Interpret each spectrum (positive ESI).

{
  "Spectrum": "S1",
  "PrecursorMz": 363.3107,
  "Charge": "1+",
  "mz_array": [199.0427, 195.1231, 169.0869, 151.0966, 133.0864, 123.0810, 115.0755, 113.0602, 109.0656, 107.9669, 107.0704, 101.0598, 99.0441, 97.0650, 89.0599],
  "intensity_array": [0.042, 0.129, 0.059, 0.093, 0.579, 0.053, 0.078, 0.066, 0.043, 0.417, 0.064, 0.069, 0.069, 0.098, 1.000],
  "ann": ["", "C8H19O5+", "", "C6H15O4+", "", "", "C6H11O2+", "C6H9O2+", "C7H9O+", "", "C4H11O3+", "C5H9O2+", "C5H7O2+", "C6H9O+", ""]
}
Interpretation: Tentatively 3,6,9,12-Tetraoxatetracosan-1-ol, CCCCCCCCCCCCOCCOCCOCCOCCO or a related isomer (C20H42O5, [M+H]+). Likely class: Organooxygen compounds. Retention 6.4 min.
Chance of each structure for C20H42O5 [M+H]+: 3,6,9,12-Tetraoxatetracosan-1-ol, CCCCCCCCCCCCOCCOCCOCCOCCO, p=60%; something else, p=40%

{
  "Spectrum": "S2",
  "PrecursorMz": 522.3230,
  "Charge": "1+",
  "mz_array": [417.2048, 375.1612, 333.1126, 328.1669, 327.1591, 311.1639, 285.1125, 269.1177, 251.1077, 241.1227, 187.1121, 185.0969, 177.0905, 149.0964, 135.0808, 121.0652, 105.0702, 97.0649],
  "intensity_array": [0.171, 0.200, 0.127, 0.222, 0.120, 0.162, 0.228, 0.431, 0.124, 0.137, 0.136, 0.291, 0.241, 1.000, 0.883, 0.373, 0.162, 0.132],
  "ann": ["", "", "", "C20H24O4+•", "C20H23O4+", "C20H23O3+", "C17H17O4+", "C17H17O3+", "C17H15O2+", "C16H17O2+", "C13H15O+", "C13H13O+", "C11H13O2+", "C10H13O+", "C9H11O+", "C8H9O+", "C8H9+", "C6H9O+"]
}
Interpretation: Ion formula probably C32H44NO5+. Retention 6.6 min.

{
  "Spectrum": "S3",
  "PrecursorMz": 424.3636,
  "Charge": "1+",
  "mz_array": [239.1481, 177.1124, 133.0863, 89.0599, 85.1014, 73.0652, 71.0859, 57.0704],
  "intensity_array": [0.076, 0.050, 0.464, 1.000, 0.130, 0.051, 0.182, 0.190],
  "ann": ["", "", "", "", "C6H13+", "C4H9O+", "C5H11+", "C4H9+"]
}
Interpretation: Tentatively Laureth-5, CCCCCCCCCCCCOCCOCCOCCOCCOCCO or a related isomer (C22H46O6, [M+NH4]+). Likely class: Organooxygen compounds. Retention 6.5 min.
Chance of each structure for C22H46O6 [M+NH4]+: Laureth-5, CCCCCCCCCCCCOCCOCCOCCOCCOCCO, p=68%; CCCCCC(C)CCCCCOCCOCCOCCOCCOCCO, p=7%; CCCCCCCCC(C)CCOCCOCCOCCOCCOCCO, p=6%; CCCCCCC(C)CCCCOCCOCCOCCOCCOCCO, p=3%; something else, p=16%

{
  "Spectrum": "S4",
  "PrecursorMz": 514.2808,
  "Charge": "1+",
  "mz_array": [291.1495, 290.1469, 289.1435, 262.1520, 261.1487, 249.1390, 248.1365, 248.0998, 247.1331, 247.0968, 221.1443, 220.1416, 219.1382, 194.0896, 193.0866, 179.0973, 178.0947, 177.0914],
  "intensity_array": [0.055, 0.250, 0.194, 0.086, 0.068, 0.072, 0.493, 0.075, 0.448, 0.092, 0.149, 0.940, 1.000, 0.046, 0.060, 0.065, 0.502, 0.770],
  "ann": ["", "", "C17H21O4+", "", "C16H21O3+", "", "", "", "C15H19O3+", "C14H15O4+", "", "", "C14H19O2+", "", "C11H13O3+", "", "", "C11H13O2+"]
}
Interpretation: Likely C=C(C)C(=O)OCCOCCOc1ccc(C(C)(C)c2ccc(OCCOC(=O)C(=C)C)cc2)cc1 or a close isomer (C29H36O7, [M+NH4]+). This scan alone may not settle the call. Retention 6.8 min.
Chance of each structure for C29H36O7 [M+NH4]+: C=C(C)C(=O)OCCOCCOc1ccc(C(C)(C)c2ccc(OCCOC(=O)C(=C)C)cc2)cc1, p=36%; something else, p=64%

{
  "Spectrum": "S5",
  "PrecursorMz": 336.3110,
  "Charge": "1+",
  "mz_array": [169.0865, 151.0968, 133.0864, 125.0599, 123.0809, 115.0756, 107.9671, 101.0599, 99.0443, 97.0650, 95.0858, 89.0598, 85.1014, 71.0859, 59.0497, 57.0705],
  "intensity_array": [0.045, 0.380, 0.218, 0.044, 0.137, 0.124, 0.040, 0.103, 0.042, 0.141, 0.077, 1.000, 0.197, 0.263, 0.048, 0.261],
  "ann": ["", "C6H15O4+", "", "", "", "C6H11O2+", "", "C5H9O2+", "C5H7O2+", "C6H9O+", "C7H11+", "", "C6H13+", "C5H11+", "C3H7O+", "C4H9+"]
}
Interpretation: Likely Triethylene Glycol Monododecyl Ether, CCCCCCCCCCCCOCCOCCOCCO or a close isomer (C18H38O4, [M+NH4]+). Likely class: Organooxygen compounds. Retention 6.5 min.
Chance of each structure for C18H38O4 [M+NH4]+: Triethylene Glycol Monododecyl Ether, CCCCCCCCCCCCOCCOCCOCCO, p=76%; 2-[2-[2-(10-methylundecoxy)ethoxy]ethoxy]ethanol, CC(C)CCCCCCCCCOCCOCCOCCO, p=3%; something else, p=21%

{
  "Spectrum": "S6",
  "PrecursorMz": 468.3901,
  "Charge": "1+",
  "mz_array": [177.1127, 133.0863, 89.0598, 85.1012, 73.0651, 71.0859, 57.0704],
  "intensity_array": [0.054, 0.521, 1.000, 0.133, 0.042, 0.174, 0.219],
  "ann": ["", "", "", "C6H13+", "C4H9O+", "C5H11+", "C4H9+"]
}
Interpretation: Tentatively Hexaethylene glycol monododecyl ether, CCCCCCCCCCCCOCCOCCOCCOCCOCCOCCO or a related isomer (C24H50O7, [M+NH4]+). Likely class: Organooxygen compounds. Retention 6.5 min.
Chance of each structure for C24H50O7 [M+NH4]+: Hexaethylene glycol monododecyl ether, CCCCCCCCCCCCOCCOCCOCCOCCOCCOCCO, p=56%; something else, p=44%

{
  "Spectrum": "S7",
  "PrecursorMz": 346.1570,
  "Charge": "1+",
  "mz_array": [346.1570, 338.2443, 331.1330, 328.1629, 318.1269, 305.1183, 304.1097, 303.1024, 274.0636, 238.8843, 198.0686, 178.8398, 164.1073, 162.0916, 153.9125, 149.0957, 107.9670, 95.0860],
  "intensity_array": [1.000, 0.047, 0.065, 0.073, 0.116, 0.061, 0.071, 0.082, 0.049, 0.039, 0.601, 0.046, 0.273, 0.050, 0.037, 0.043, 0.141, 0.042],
  "ann": ["precursor", "", "C19H22ClNO2+•", "", "C18H21ClNO2+ loss of C2H4", "C17H20ClNO2+•", "C17H19ClNO2+ loss of C3H6", "C17H18ClNO2+•", "C15H13ClNO2+ loss of C5H12", "", "C10H13ClNO+", "", "C10H14NO+", "C10H12NO+", "", "C10H13O+", "", "C7H11+"]
}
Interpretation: Ion C20H25ClNO2+, likely [M+H]+ of C20H24ClNO2; structure open. This scan alone may not settle the call. Retention 6.7 min.

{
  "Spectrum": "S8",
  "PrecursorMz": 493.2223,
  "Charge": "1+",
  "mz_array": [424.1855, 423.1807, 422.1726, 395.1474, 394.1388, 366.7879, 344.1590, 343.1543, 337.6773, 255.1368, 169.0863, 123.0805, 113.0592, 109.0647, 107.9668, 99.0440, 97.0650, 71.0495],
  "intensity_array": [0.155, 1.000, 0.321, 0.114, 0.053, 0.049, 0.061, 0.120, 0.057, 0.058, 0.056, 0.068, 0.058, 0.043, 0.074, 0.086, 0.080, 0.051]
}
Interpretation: Fragments with one fitting formula: 99.0440 C5H7O2+, 97.0650 C6H9O+, 71.0495 C4H7O+. No confident formula. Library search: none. Retention 6.8 min.

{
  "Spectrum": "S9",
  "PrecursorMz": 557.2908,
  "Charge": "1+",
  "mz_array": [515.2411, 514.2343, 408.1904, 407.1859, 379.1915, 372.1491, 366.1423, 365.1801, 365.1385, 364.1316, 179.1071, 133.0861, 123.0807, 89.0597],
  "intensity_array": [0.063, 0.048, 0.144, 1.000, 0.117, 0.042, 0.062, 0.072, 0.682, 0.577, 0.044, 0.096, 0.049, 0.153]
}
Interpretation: Fragments with one fitting formula: 133.0861 C6H13O3+, 89.0597 C4H9O2+. No confident formula. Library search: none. Retention 6.6 min.

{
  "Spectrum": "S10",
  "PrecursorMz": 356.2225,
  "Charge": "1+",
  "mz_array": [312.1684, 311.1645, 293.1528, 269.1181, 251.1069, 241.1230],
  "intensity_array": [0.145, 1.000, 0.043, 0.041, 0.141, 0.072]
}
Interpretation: Mass differences fit C2H7N to 311.1645. Candidate ion formulas, none certain: C22H30NO3+ 0.63. The first would be C22H29NO3 as [M+H]+. Under C22H30NO3+: assigned ions: 311.1645 C20H23O3+, 269.1181 C17H17O3+, 241.1230 C16H17O2+. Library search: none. Retention 6.5 min.

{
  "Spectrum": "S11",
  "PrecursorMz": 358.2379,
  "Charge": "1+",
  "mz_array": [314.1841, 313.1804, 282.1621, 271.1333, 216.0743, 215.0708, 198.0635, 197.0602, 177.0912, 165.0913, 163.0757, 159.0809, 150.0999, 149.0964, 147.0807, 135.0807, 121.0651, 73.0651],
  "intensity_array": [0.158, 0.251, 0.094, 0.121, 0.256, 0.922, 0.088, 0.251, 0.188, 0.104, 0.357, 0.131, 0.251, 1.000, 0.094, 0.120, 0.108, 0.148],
  "ann": ["", "C20H25O3+ loss of C2H7N", "", "C17H19O3+ loss of C5H13N", "", "C13H11O3+", "", "", "C11H13O2+", "C10H13O2+", "C10H11O2+", "C11H11O+", "", "C10H13O+", "C10H11O+", "C9H11O+", "C8H9O+", "C4H9O+"]
}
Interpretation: Ion formula probably C22H32NO3+. Retention 6.7 min.

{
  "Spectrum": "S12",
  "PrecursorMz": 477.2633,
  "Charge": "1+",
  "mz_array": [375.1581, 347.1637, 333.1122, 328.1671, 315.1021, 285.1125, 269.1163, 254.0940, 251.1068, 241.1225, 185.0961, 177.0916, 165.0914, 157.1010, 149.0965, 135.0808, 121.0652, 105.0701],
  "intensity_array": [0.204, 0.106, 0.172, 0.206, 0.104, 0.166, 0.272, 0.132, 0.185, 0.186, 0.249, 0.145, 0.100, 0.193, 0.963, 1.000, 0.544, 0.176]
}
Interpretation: Fragments with one fitting formula: 157.1010 C12H13+, 149.0965 C10H13O+, 135.0808 C9H11O+, 121.0652 C8H9O+, 105.0701 C8H9+. Candidate ion formulas, none certain: C22H41N2O7S+ 0.14. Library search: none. Retention 6.6 min.

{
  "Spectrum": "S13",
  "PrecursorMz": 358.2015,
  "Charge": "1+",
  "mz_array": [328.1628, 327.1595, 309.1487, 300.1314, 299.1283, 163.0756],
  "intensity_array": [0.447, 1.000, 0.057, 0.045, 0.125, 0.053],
  "ann": ["", "C20H23O4+ loss of CH5N", "C20H21O3+ loss of CH7NO", "", "C18H19O4+ loss of C3H9N", "C10H11O2+"]
}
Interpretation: Ion formula probably C21H28NO4+. Retention 6.8 min.

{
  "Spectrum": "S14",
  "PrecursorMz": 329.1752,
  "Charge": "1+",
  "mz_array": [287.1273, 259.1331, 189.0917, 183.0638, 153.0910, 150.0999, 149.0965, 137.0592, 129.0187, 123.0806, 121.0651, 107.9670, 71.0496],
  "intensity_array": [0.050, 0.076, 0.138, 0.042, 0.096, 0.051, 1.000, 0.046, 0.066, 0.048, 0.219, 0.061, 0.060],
  "ann": ["C17H19O4+ loss of C3H6", "C16H19O3+ loss of C4H6O", "C12H13O2+", "", "C9H13O2+", "", "C10H13O+", "C8H9O2+", "C5H5O4+", "", "C8H9O+", "", "C4H7O+"]
}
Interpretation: Ion C20H25O4+, likely [M+H]+ of C20H24O4; structure open. Retention 6.6 min.
Chance of each structure for C20H24O4 [M+H]+: Sobetirome, Cc1cc(OCC(=O)O)cc(C)c1Cc1ccc(O)c(C(C)C)c1, p=38%; something else, p=62%

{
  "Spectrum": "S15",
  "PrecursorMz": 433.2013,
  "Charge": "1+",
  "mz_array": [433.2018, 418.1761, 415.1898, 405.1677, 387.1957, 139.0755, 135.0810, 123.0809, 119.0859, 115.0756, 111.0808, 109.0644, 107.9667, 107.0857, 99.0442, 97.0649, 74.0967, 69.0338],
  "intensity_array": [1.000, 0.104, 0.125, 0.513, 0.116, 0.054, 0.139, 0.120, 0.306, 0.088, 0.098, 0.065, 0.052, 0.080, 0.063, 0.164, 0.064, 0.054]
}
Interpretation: Mass differences fit CH2O2 to 387.1957. Fragments with one fitting formula: 135.0810 C9H11O+, 119.0859 C9H11+, 115.0756 C6H11O2+, 111.0808 C7H11O+, 107.0857 C8H11+, 99.0442 C5H7O2+, 97.0649 C6H9O+, 74.0967 C4H12N+, 69.0338 C4H5O+. No confident formula. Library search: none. Retention 6.7 min.

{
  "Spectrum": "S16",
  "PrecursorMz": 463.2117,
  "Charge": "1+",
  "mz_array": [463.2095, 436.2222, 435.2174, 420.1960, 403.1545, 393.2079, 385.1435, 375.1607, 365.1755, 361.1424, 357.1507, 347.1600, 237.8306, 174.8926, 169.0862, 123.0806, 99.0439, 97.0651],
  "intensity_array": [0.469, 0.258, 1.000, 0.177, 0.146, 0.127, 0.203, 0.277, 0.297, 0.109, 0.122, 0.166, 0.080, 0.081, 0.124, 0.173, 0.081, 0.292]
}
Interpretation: Mass differences fit CO to 435.2174. Fragments with one fitting formula: 97.0651 C6H9O+. No confident formula. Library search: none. Retention 6.4 min.

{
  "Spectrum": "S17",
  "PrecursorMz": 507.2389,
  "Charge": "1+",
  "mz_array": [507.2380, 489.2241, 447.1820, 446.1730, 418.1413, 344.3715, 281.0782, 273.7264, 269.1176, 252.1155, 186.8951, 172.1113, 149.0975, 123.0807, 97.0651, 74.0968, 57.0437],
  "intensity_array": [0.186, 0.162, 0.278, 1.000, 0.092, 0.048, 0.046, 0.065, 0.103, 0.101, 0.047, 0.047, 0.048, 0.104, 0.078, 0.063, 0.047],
  "ann": ["precursor", "", "C27H27O6+ loss of C3H8O", "C27H26O6+•", "", "", "", "", "C17H17O3+", "C17H16O2+•", "", "", "", "", "C6H9O+", "", ""]
}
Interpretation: Ion C30H35O7+, likely [M+H]+ of C30H34O7; structure open. This scan alone may not settle the call. Retention 6.6 min.

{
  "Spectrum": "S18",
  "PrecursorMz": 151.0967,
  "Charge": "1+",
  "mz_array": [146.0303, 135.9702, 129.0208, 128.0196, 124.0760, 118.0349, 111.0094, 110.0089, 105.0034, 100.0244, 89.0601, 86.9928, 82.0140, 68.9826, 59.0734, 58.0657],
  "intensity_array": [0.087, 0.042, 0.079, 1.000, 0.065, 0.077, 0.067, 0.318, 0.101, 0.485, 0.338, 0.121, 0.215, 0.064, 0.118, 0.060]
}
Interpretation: Ion formula C6H15O4+; adduct and structure open. May be an in-source fragment. Some main peaks are unassigned, so the spectrum may be mixed. Retention 6.4 min.

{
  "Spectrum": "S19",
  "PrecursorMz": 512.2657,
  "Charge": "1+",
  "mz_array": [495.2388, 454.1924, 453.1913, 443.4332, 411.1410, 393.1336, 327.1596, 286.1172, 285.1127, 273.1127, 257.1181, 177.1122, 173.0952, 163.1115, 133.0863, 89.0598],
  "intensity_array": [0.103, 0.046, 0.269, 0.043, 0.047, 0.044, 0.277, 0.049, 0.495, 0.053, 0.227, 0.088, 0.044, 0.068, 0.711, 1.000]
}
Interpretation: Mass differences fit NH3 to 495.2388, C3H9N to 453.1913. Candidate ion formulas, none certain: C29H38NO7+ 0.77. Under C29H38NO7+: fragment formulas: 495.2388 C29H35O7+, 453.1913 C26H29O7+, 327.1596 C20H23O4+, 285.1127 C17H17O4+, 273.1127 C16H17O4+, 257.1181 C16H17O3+, 163.1115 C11H15O+. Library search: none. Retention 6.4 min.

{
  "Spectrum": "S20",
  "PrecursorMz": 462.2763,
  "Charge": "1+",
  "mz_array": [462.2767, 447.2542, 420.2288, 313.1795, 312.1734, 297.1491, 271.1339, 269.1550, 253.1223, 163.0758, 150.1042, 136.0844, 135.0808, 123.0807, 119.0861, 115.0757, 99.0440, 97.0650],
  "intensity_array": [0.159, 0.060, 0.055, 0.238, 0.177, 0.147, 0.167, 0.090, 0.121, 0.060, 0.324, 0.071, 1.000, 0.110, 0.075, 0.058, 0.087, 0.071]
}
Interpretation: Fragments with one fitting formula: 135.0808 C9H11O+, 119.0861 C9H11+, 115.0757 C6H11O2+, 99.0440 C5H7O2+, 97.0650 C6H9O+. Candidate ion formulas, none certain: C28H36N3O3+ 0.22. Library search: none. Retention 6.6 min.

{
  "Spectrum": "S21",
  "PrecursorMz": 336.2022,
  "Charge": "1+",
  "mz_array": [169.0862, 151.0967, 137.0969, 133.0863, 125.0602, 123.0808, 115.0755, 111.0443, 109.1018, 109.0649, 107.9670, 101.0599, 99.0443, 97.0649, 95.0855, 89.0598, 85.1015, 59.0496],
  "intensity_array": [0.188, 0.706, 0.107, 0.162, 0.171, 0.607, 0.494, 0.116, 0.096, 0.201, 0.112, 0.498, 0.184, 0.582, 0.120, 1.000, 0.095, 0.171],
  "ann": ["C9H13O3+", "C6H15O4+", "C9H13O+", "C6H13O3+", "C7H9O2+", "", "C6H11O2+", "C6H7O2+", "C8H13+", "C7H9O+", "", "C5H9O2+", "C5H7O2+", "C6H9O+", "C7H11+", "C4H9O2+", "C6H13+", "C3H7O+"]
}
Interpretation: Ion C15H30NO7+, likely [M+NH4]+ of C15H26O7; structure open. Retention 6.5 min.

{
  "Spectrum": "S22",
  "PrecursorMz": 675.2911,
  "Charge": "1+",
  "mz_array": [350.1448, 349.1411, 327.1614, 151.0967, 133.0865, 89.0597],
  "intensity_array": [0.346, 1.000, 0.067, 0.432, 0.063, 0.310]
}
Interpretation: Fragments with one fitting formula: 151.0967 C6H15O4+, 133.0865 C6H13O3+, 89.0597 C4H9O2+. Candidate ion formulas, none certain: C37H43N2O10+ 0.14. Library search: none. Retention 6.8 min.

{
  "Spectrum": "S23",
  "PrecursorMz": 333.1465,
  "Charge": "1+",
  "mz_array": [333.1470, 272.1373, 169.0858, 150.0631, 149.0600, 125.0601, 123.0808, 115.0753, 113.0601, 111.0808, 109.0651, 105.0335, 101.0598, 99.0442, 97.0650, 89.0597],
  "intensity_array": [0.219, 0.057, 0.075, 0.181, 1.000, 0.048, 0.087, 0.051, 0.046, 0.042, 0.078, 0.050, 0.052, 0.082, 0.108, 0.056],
  "ann": ["precursor", "", "C9H13O3+", "", "C9H9O2+", "C7H9O2+", "", "C6H11O2+", "C6H9O2+", "C7H11O+", "C7H9O+", "C7H5O+", "C5H9O2+", "C5H7O2+", "C6H9O+", ""]
}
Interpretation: Ion C20H22NaO3+, likely [M+Na]+ of C20H22O3; structure open. Another ion of the same compound would help confirm this. Retention 6.5 min.

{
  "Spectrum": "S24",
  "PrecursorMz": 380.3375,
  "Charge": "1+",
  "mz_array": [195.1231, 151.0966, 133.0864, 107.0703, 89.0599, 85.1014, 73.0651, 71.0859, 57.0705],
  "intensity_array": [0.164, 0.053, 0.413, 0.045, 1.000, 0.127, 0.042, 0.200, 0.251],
  "ann": ["C8H19O5+", "C6H15O4+", "", "C4H11O3+", "", "C6H13+", "C4H9O+", "C5H11+", "C4H9+"]
}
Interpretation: Likely 3,6,9,12-Tetraoxatetracosan-1-ol, CCCCCCCCCCCCOCCOCCOCCOCCO or a close isomer (C20H42O5, [M+NH4]+). Likely class: Organooxygen compounds. Retention 6.5 min.
Chance of each structure for C20H42O5 [M+NH4]+: 3,6,9,12-Tetraoxatetracosan-1-ol, CCCCCCCCCCCCOCCOCCOCCOCCO, p=81%; 2-[2-[2-[2-(5-methylundecoxy)ethoxy]ethoxy]ethoxy]ethanol, CCCCCCC(C)CCCCOCCOCCOCCOCCO, p=5%; something else, p=14%

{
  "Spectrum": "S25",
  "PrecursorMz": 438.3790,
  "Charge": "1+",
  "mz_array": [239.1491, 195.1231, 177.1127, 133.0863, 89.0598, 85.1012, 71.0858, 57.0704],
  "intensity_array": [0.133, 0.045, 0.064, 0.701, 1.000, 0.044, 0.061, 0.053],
  "ann": ["C10H23O6+", "C8H19O5+", "", "", "", "C6H13+", "C5H11+", "C4H9+"]
}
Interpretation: Ion C23H52NO6+, likely [M+NH4]+ of C23H48O6; structure open. Likely class: Organooxygen compounds. Retention 6.8 min.
Chance of each structure for C23H48O6 [M+NH4]+: 2-[2-[2-[2-(2-tridecoxyethoxy)ethoxy]ethoxy]ethoxy]ethanol, CCCCCCCCCCCCCOCCOCCOCCOCCOCCO, p=13%; CCCCCCCCCCCC(C)OCCOCCOCCOCCOCCO (in silico), p=8%; CCCCCCCC(CCCCC)OCCOCCOCCOCCOCCO, p=3%; something else, p=76%

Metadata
Sample origin: Homo sapiens
Instrument: Q Exactive
Material: tooth crown (enamel and dentin)
Method: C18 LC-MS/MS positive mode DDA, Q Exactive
Treatment: peroxymonosulfate bleaching
Study: phase 3 300 human teeth samples
Tags: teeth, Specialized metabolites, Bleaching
